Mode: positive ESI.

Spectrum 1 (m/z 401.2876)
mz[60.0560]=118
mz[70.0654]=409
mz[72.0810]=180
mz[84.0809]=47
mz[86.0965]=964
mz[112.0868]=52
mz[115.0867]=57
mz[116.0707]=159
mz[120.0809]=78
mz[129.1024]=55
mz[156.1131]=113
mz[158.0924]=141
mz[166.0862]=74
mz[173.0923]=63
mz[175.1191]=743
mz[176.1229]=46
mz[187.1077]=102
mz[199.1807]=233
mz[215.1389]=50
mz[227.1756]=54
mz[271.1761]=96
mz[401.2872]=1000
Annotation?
leucylisoleucylarginine, CCC(C)C(NC(=O)C(N)CC(C)C)C(=O)NC(CCCN=C(N)N)C(=O)O or a close isomer (C18H36N6O4, [M+H]+). This scan alone may not settle the call. (p = 0.90). tR 34 s.
Ranked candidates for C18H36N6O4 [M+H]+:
  leucylleucylarginine, CC(C)CC(N)C(=O)NC(CC(C)C)C(=O)NC(CCCN=C(N)N)C(=O)O: 11%
  leucylisoleucylarginine, CCC(C)C(NC(=O)C(N)CC(C)C)C(=O)NC(CCCN=C(N)N)C(=O)O: 5%
  something else: 84%

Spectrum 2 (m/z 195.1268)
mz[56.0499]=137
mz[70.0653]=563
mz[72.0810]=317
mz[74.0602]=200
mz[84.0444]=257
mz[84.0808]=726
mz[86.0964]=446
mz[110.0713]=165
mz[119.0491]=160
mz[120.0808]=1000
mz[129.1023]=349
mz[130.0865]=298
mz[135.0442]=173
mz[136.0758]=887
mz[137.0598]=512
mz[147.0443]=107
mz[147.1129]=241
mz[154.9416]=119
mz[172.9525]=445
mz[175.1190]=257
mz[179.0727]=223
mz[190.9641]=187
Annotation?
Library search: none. No formula scored well. By mass alone: 120.0808 C8H10N+, 86.0964 C5H12N+, 72.0810 C4H10N+. tR 43 s.

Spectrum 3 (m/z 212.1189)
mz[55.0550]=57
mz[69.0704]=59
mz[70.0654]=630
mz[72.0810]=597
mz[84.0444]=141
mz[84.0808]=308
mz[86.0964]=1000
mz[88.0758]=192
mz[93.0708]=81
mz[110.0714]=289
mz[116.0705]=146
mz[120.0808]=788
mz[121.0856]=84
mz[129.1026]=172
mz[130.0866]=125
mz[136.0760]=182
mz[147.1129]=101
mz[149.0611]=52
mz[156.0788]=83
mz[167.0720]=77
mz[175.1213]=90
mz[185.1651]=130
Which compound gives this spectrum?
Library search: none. Tentative formulas, best first: C13H14N3+ (score 0.30, explains 58%). By mass alone: 120.0808 C8H10N+, 86.0964 C5H12N+, 70.0654 C4H8N+. tR 54 s.

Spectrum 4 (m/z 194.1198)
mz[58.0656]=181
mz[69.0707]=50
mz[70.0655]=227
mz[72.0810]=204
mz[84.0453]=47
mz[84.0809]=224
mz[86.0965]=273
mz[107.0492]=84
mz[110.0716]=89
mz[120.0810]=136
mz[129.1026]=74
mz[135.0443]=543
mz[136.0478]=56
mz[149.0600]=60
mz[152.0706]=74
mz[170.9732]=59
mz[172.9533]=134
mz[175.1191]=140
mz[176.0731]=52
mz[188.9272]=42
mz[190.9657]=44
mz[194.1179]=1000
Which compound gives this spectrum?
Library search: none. No formula scored well. By mass alone: 86.0965 C5H12N+, 72.0810 C4H10N+, 70.0655 C4H8N+. tR 60 s.

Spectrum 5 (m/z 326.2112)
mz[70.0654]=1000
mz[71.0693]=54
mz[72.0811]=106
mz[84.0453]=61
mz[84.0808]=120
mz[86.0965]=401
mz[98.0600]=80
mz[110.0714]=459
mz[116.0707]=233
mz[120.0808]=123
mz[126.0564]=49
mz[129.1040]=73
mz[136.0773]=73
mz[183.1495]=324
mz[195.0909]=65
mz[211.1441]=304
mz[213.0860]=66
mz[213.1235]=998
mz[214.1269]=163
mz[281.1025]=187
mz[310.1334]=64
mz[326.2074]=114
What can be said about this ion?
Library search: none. Tentative formulas, best first: C13H32N3O4S+ (score 0.59, explains 69%). Top candidate: [M+H]+ of C13H31N3O4S. By mass alone: 116.0707 C5H10NO2+, 86.0965 C5H12N+, 70.0654 C4H8N+. tR 63 s.

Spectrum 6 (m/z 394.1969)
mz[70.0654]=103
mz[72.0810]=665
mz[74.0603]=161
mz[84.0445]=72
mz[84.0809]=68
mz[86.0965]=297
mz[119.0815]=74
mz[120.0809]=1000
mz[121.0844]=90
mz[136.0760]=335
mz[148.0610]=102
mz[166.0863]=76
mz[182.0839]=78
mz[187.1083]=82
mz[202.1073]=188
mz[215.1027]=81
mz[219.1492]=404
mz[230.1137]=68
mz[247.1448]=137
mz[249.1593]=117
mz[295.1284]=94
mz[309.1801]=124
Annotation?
[M+H]+ of C19H27N3O6; a weak lead is Val-Phe-Glu, CC(C)C(N)C(=O)NC(Cc1ccccc1)C(=O)NC(CCC(=O)O)C(=O)O or something close to it. (p = 0.54). tR 89 s.
Ranked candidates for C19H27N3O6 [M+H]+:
  Val-Phe-Glu, CC(C)C(N)C(=O)NC(Cc1ccccc1)C(=O)NC(CCC(=O)O)C(=O)O: 54%
  something else: 46%

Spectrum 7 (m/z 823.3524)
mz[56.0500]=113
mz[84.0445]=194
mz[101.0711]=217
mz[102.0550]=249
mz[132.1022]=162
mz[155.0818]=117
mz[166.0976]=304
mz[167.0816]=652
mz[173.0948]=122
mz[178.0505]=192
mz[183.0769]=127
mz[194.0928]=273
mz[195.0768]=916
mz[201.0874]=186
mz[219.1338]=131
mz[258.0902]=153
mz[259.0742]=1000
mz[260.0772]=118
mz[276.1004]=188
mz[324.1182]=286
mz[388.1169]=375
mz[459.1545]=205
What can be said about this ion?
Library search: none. No formula scored well. By mass alone: 102.0550 C4H8NO2+, 101.0711 C4H9N2O+, 84.0445 C4H6NO+. tR 107 s.

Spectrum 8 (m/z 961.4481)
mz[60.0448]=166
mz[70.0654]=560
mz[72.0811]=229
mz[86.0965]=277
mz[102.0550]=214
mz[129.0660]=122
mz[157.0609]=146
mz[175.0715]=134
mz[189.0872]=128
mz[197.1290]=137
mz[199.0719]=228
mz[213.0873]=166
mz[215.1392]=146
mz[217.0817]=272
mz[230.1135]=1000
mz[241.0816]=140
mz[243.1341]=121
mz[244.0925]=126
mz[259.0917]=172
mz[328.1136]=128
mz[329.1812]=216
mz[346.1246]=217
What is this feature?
[M+H]+ of C39H64N10O18; a weak lead is CCC(C)C(NC(=O)C(CCC(=O)O)NC(=O)C(CCC(=O)O)NC(=O)C(CO)NC(=O)C(CO)NC(=O)C(N)CO)C(=O)NC(C(=O)N1CCCC1C(=O)NC(CC(N)=O)C(=O)O)C(C)C or something close to it. (p = 0.52). tR 121 s.
Ranked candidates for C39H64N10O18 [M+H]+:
  CCC(C)C(NC(=O)C(CCC(=O)O)NC(=O)C(CCC(=O)O)NC(=O)C(CO)NC(=O)C(CO)NC(=O)C(N)CO)C(=O)NC(C(=O)N1CCCC1C(=O)NC(CC(N)=O)C(=O)O)C(C)C: 12%
  CC(C)CC(NC(=O)C(CCC(=O)O)NC(=O)C(CCC(=O)O)NC(=O)C(CO)NC(=O)C(CO)NC(=O)C(N)CO)C(=O)NC(C(=O)N1CCCC1C(=O)NC(CC(N)=O)C(=O)O)C(C)C (in silico): 3%
  something else: 85%

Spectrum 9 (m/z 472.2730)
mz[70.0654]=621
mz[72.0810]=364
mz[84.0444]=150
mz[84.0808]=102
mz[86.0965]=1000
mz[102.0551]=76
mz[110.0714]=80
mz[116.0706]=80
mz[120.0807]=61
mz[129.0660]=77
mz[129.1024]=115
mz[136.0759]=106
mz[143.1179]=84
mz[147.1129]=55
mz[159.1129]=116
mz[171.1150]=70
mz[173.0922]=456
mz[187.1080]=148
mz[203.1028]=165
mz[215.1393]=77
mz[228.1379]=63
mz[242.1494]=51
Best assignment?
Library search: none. No formula scored well. By mass alone: 86.0965 C5H12N+, 72.0810 C4H10N+, 70.0654 C4H8N+. tR 124 s.

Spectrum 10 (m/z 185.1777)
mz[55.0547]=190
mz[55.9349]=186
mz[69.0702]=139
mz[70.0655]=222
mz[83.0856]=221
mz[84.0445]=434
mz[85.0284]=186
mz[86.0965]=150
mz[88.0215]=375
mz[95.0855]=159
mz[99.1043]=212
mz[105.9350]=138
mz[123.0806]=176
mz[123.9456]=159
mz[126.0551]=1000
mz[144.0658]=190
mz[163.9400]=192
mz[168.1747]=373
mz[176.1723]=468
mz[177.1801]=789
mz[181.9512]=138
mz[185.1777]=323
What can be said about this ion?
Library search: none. No formula scored well. By mass alone: 168.1747 C11H22N+, 86.0965 C5H12N+, 70.0655 C4H8N+. tR 156 s.

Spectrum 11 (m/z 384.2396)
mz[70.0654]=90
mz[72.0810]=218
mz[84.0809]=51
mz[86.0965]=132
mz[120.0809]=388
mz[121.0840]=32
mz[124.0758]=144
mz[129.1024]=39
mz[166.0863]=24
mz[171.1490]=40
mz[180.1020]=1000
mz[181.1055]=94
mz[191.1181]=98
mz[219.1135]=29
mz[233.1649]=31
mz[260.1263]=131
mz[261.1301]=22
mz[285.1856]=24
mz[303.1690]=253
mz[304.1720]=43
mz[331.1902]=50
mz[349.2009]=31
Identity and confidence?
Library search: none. No formula scored well. By mass alone: 120.0809 C8H10N+, 86.0965 C5H12N+, 72.0810 C4H10N+. tR 165 s.

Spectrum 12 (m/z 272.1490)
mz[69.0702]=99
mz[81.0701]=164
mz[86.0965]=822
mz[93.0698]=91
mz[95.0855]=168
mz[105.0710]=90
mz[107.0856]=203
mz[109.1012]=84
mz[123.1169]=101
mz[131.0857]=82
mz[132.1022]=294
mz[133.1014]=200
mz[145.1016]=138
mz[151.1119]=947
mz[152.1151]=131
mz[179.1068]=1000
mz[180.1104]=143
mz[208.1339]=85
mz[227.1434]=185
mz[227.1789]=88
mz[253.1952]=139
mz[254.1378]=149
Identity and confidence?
C13H22NO5+; most likely C13H21NO5 as [M+H]+. No structure assigned. Class: Carboxylic acids and derivatives. (p = 0.87). tR 173 s.

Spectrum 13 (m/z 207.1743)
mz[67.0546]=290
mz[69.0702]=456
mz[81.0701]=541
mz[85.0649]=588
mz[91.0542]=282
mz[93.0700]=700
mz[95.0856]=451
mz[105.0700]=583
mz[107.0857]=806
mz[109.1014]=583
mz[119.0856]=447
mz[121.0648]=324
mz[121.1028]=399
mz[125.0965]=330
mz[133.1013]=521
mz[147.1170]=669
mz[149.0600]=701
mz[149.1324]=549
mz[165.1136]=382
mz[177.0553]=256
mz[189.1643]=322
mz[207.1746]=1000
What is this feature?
Fragment formulas: 147.1170 C11H15+, 107.0857 C8H11+, 93.0700 C7H9+, 85.0649 C5H9O+. C14H23O+; most likely C14H22O as [M+H]+. No structure assigned. (p = 0.88). tR 179 s.

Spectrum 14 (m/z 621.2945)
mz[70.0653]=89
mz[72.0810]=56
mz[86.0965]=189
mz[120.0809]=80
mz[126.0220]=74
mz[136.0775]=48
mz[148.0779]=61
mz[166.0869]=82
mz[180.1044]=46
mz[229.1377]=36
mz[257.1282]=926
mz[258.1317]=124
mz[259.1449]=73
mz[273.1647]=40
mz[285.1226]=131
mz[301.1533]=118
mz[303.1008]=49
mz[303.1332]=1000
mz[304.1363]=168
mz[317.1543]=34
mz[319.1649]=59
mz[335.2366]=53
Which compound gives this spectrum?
C33H41N4O8+; most likely C33H40N4O8 as [M+H]+. No structure assigned. This scan alone may not settle the call. (p = 0.82). tR 189 s.

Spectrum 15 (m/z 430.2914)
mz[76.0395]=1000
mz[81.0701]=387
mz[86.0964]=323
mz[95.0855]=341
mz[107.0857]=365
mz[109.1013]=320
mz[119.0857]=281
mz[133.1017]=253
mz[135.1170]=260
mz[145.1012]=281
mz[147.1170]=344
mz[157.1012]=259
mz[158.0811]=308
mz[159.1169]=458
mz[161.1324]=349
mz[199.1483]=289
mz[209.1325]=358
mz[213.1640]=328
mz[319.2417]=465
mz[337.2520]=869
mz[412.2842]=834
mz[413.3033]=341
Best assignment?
Best ion formula, uncertain: C26H40NO4+. This scan alone may not settle the call. (p = 0.84). tR 210 s.

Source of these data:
Organism or sample type: Mus musculus
Mass spectrometer: Q-Exactive
Preparation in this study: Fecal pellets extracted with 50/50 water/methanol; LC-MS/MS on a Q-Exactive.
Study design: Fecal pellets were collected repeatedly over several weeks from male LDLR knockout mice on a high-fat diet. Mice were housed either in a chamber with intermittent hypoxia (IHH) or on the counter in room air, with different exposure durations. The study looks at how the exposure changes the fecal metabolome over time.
Run details: treatment: room air control; time: collection 13; cage: 7; extract: 50/50 water/methanol; medium: high-fat diet; latitude and longitude as deposited: 32.84 N, 117.26 W; genotype: LDLR knockout; material: feces; dose: 6 weeks; setting: On counter
Title: Mouse Fecal Metabolites
Accession: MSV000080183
